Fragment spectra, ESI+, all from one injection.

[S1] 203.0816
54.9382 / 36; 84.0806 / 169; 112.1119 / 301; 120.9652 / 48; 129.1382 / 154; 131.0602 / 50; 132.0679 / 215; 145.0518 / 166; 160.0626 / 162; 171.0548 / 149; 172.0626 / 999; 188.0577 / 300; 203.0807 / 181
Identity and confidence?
Best ion formula, uncertain: C11H11N2O2+. (p = 0.89). Eluted at 0.6 min.

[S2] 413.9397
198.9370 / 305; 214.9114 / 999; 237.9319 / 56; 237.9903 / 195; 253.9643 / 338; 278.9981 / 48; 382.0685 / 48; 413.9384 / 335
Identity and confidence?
Likely inorganic or metal-containing ion. (p = 0.65). Eluted at 0.7 min.

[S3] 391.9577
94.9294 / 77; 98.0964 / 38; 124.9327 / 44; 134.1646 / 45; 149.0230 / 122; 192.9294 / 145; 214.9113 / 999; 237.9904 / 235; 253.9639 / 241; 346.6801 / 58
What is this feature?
Likely inorganic or metal-containing ion. (p = 0.65). Eluted at 0.8 min.

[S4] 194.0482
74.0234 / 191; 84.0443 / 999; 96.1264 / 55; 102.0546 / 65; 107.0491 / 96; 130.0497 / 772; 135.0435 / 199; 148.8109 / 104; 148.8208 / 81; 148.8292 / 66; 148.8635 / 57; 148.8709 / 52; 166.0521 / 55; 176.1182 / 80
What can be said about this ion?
Best ion formula, uncertain: C6H12NO4S+. The call may need more than this one scan. (p = 0.84). Eluted at 0.8 min.

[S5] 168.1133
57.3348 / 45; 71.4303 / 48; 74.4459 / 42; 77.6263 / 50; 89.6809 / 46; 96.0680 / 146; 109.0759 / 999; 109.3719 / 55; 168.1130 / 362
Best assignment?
C8H14N3O+; most likely C8H13N3O as [M+H]+. No structure assigned. This scan alone may not settle the call. (p = 0.92). Eluted at 1.0 min.
Chance of each structure for C8H13N3O [M+H]+: N-[2-(1-methylimidazol-4-yl)ethyl]acetamide, CC(=O)NCCc1cn(C)cn1 15%; CC(=O)N(C)CCc1c[nH]cn1 (in silico) 10%; N-[2-(2-methyl-1H-imidazol-5-yl)ethyl]acetamide, CC(=O)NCCc1cnc(C)[nH]1 8%; not listed 67%

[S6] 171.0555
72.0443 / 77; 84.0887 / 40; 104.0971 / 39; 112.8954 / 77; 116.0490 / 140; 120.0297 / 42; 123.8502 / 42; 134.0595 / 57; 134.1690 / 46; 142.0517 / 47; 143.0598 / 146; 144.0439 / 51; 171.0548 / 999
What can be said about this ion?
Best ion formula, uncertain: C10H7N2O+. The call may need more than this one scan. Eluted at 1.2 min.

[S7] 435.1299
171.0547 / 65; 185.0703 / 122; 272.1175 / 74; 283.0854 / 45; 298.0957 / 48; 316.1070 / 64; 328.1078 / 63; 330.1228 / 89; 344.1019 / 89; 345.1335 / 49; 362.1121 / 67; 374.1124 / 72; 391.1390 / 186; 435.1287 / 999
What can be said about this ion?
Losses from the precursor: CO2 to 391.1390. Eluted at 1.5 min.

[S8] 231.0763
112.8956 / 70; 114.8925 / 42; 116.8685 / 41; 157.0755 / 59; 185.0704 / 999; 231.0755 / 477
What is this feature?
C12H11N2O3+; most likely C12H10N2O3 as [M+H]+. No structure assigned. (p = 0.88). Eluted at 1.5 min.

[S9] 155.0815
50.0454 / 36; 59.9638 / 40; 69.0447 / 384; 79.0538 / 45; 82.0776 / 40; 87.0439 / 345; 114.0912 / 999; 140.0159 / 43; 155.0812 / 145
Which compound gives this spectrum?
C7H11N2O2+; most likely C7H10N2O2 as [M+H]+. No structure assigned. Much of the strong signal is not assigned to this ion. Eluted at 1.5 min.

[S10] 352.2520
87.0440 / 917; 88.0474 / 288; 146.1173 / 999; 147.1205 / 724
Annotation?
Best ion formula, uncertain: C17H38NO4S+. (p = 0.52). Eluted at 2.0 min.

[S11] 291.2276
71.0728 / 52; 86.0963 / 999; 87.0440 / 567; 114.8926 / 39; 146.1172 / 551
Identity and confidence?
The ion at 146.1172 would be the monomer if this is a proton-bound dimer. Formula candidates: C14H31N2O4+ 0.63. Low-mass fragments fit 146.1172 C7H16NO2+, 87.0440 C4H7O2+, 86.0963 C5H12N+. Possible markers: 86.0963 (leucine or isoleucine immonium). Eluted at 2.0 min.

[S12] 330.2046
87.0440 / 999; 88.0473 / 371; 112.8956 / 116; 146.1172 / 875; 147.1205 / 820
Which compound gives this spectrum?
Low-mass fragments fit 146.1172 C7H16NO2+, 87.0440 C4H7O2+. Eluted at 2.0 min.

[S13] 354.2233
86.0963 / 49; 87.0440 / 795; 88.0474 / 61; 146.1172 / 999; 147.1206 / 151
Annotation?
Low-mass fragments fit 146.1172 C7H16NO2+, 87.0440 C4H7O2+. Eluted at 2.0 min.

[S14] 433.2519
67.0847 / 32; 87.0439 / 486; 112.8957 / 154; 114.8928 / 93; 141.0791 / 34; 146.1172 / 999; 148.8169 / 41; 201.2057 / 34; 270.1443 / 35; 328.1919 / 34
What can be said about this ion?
Formula candidates: C24H37N2O3S+ 0.40. Low-mass fragments fit 146.1172 C7H16NO2+, 87.0439 C4H7O2+. Eluted at 2.0 min.

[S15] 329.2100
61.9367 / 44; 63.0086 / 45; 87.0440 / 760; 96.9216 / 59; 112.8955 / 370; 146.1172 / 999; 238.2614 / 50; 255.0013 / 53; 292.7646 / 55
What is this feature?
Low-mass fragments fit 87.0440 C4H7O2+. Eluted at 2.0 min.

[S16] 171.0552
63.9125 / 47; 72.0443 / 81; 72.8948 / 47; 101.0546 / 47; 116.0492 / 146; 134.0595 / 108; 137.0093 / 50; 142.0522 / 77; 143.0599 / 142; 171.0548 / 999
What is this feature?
C10H7N2O+; most likely C10H6N2O as [M+H]+. No structure assigned. Eluted at 2.8 min.

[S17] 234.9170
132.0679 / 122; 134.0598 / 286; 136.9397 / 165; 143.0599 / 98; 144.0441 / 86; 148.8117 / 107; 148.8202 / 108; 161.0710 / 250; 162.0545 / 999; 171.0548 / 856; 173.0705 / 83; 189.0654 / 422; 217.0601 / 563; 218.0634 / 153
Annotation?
Losses from the precursor: H3PO4 to 136.9397. Eluted at 2.9 min.

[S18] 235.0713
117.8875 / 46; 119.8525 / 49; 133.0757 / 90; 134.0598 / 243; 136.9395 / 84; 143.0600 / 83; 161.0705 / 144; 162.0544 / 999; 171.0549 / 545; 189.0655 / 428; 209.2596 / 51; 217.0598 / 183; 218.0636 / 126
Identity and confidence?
C11H11N2O4+; most likely C11H10N2O4 as [M+H]+. No structure assigned. (p = 0.86). Eluted at 3.0 min.

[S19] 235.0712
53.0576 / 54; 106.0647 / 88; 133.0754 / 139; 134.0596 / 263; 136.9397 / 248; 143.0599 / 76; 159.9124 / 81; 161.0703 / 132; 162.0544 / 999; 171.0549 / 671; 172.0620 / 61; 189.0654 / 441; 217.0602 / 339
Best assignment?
C11H11N2O4+; most likely C11H10N2O4 as [M+H]+. No structure assigned. (p = 0.87). Eluted at 4.9 min.

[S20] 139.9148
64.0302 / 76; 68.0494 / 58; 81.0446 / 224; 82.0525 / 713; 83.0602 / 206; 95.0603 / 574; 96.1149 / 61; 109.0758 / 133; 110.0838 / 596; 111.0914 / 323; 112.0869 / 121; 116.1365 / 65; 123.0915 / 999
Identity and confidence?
No annotation. Eluted at 5.2 min.

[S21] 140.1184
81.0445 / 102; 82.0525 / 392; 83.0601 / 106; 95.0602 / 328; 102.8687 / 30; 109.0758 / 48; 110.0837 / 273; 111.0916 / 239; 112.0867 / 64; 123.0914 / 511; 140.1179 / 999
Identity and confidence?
[M+H]+ of C7H13N3, probably 2-(3-ethylimidazol-4-yl)ethanamine, CCn1cncc1CCN. Likely class: Azoles. (p = 0.83). Eluted at 5.2 min.
Chance of each structure for C7H13N3 [M+H]+: 2-(3-ethylimidazol-4-yl)ethanamine, CCn1cncc1CCN 83%; not listed 17%

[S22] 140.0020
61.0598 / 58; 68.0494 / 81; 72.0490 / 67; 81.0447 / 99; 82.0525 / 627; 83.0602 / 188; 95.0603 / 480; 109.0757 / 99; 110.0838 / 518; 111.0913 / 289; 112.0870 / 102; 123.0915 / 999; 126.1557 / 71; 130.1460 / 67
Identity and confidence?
No annotation. Eluted at 5.3 min.

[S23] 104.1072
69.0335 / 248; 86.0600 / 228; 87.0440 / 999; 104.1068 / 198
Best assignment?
Best ion formula, uncertain: C5H14NO+. The call may need more than this one scan. Much of the strong signal is not assigned to this ion. Eluted at 5.8 min.

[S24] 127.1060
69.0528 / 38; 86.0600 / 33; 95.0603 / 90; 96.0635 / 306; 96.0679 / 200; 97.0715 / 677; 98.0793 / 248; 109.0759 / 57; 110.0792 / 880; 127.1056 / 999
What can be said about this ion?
Losses from the precursor: NH3 to 110.0792, CH5N to 96.0635. Eluted at 6.1 min.

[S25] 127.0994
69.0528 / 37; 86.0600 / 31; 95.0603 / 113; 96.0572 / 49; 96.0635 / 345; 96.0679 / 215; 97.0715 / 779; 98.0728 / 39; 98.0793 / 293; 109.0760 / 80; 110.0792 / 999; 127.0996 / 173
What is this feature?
Low-mass fragments fit 95.0603 C5H7N2+. Eluted at 6.1 min.

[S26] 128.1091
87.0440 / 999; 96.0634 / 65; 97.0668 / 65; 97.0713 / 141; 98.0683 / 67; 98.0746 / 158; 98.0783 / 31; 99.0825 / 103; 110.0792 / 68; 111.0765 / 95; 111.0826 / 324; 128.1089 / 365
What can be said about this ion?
Losses from the precursor: NH3 to 111.0826. Eluted at 6.1 min.

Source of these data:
Mass spectrometer: Thermo Fusion
Run type: standard
Material: metabolite standards
Method: positive ion mode
Project: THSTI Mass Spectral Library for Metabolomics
Keywords: metabolomics, standards
